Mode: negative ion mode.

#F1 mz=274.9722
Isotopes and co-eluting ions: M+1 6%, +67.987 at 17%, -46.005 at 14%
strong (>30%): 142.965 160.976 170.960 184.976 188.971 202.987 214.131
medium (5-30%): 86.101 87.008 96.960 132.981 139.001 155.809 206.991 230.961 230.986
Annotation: Reads as inorganic or metal-containing ion. RT = 2.1 min Collision energy 40.

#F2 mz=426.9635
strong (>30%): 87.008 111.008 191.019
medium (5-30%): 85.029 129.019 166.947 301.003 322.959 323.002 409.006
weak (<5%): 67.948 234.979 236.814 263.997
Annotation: No confident match or formula. The spectrum may be mixed. RT = 2.1 min Collision energy 40.

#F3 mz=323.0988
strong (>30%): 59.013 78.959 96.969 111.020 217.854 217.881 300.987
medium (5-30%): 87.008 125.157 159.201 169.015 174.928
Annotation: Best ion formula, uncertain: C12H19O10-. This scan alone may not settle the call. Some main peaks are unassigned, so the spectrum may be mixed. The spectrum may be mixed. RT = 2.1 min Collision energy 40.

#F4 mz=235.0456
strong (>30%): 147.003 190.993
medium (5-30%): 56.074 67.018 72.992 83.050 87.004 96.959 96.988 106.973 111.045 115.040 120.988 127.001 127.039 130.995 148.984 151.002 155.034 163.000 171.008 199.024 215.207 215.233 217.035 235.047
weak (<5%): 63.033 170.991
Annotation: Best ion formula, uncertain: C8H11O8-. Some main peaks are unassigned, so the spectrum may be mixed. The spectrum may be mixed. RT = 2.1 min Collision energy 40.

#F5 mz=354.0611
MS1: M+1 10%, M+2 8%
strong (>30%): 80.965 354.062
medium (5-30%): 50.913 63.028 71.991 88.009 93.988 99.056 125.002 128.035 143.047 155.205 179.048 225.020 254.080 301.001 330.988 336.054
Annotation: Unassigned. RT = 2.1 min Collision energy 40.

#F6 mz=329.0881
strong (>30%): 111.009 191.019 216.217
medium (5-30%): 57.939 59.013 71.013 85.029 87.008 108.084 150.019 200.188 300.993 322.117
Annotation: Best ion formula, uncertain: C14H17O9-. The spectrum may be mixed. RT = 2.1 min Collision energy 40.

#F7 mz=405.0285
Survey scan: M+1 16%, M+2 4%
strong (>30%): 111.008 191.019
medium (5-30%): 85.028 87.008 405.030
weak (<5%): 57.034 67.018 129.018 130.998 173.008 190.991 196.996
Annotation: Ranked ion formulas (unconfirmed): C18H13O9S- (71% of fragment height); C10H17N2O11S2- (78% of fragment height). Top candidate: [M-H]- of C18H14O9S. Assuming C18H13O9S-: fragments: 191.019 C6H7O7-, 173.008 C6H5O6-, 129.018 C5H5O4-, 111.008 C5H3O3-, 87.008 C3H3O3-, 85.028 C4H5O2-. RT = 2.1 min Collision energy 40.

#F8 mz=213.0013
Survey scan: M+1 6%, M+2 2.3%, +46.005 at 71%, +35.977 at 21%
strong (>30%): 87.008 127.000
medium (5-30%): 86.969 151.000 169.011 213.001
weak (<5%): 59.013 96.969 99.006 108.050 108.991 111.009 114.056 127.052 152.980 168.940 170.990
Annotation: Best ion formula, uncertain: C6H6NaO7-. This ion alone may not settle the call. RT = 2.1 min Collision energy 40.
Peak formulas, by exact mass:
- m/z 86.969 NaO4-
- m/z 87.008 C3H3O3-
- m/z 127.000 C3H4NaO4-
- m/z 151.000 C5H4NaO4-
- m/z 152.980 C4H2NaO5-
- m/z 169.011 C5H6NaO5-
- m/z 170.990 C4H4NaO6-
- m/z 213.001 C6H6NaO7- (precursor)

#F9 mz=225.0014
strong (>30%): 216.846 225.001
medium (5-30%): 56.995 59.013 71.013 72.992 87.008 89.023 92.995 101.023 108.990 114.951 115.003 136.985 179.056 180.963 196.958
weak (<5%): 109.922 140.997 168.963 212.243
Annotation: Ion formula C7H6NaO7-; adduct and structure open. This ion alone may not settle the call. The spectrum may be mixed. RT = 2.1 min Collision energy 40.
Peak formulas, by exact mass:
- m/z 56.995 H2NaO2-
- m/z 59.013 C2H3O2-
- m/z 71.013 C3H3O2-
- m/z 72.992 C2HO3-
- m/z 87.008 C3H3O3-
- m/z 89.023 C3H5O3-
- m/z 92.995 C3H2NaO2-
- m/z 101.023 C4H5O3-
- m/z 108.990 C3H2NaO3-
- m/z 115.003 C4H3O4-
- m/z 136.985 C4H2NaO4-
- m/z 225.001 C7H6NaO7- (precursor)

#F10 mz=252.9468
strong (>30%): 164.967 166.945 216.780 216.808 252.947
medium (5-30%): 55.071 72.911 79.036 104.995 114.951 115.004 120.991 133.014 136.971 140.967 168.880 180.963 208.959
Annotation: Reads as inorganic or metal-containing ion. The spectrum may be mixed. RT = 2.1 min Collision energy 40.

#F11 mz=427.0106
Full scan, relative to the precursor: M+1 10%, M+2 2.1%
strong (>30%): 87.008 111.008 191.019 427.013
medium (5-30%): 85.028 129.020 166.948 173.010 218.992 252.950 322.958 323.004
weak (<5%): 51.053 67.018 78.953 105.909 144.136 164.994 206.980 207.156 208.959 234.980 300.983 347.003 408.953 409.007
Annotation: Unassigned. RT = 2.1 min Collision energy 40.

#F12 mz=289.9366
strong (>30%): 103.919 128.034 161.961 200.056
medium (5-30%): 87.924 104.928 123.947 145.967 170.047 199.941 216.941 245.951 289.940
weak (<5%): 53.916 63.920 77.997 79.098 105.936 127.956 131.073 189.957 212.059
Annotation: Reads as inorganic or metal-containing ion. RT = 2.1 min Collision energy 40.

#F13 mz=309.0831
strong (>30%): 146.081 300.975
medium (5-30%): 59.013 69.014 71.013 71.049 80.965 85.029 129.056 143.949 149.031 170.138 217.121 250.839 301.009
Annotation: Unknown. The spectrum may be mixed. RT = 2.2 min Collision energy 40.

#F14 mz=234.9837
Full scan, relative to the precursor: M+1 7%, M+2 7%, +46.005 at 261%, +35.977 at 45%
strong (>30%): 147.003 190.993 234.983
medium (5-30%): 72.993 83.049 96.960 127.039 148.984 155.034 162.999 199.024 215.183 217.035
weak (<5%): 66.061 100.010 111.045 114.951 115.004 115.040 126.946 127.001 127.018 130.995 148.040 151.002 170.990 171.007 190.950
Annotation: Mass differences fit CO2 to 190.993. RT = 2.2 min Collision energy 40.

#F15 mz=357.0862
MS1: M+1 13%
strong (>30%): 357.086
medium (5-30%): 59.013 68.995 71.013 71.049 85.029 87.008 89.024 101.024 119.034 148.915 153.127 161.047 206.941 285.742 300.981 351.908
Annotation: Best ion formula, uncertain: C12H21O10S-. This scan alone may not settle the call. RT = 2.2 min Collision energy 40.
Peak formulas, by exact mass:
- m/z 59.013 C2H3O2-
- m/z 71.013 C3H3O2-
- m/z 71.049 C4H7O-
- m/z 85.029 C4H5O2-
- m/z 87.008 C3H3O3-
- m/z 89.024 C3H5O3-
- m/z 101.024 C4H5O3-
- m/z 119.034 C4H7O4-
- m/z 153.127 C10H17O-
- m/z 357.086 C12H21O10S- (precursor)

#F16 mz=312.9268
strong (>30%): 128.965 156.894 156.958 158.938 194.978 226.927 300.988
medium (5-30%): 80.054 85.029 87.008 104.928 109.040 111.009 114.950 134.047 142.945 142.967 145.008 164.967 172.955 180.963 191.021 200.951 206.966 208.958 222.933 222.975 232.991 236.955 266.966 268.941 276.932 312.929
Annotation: Reads as inorganic or metal-containing ion. The spectrum may be mixed. RT = 2.2 min Collision energy 40.

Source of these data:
Species: Triticum aestivum
Mass spectrometer: Thermo Q Exactive HF-X Orbitrap
Method: negative polarity, C18
Material: grain
Extract: 80% methanol
Strain: Zhoumai 22
Sample: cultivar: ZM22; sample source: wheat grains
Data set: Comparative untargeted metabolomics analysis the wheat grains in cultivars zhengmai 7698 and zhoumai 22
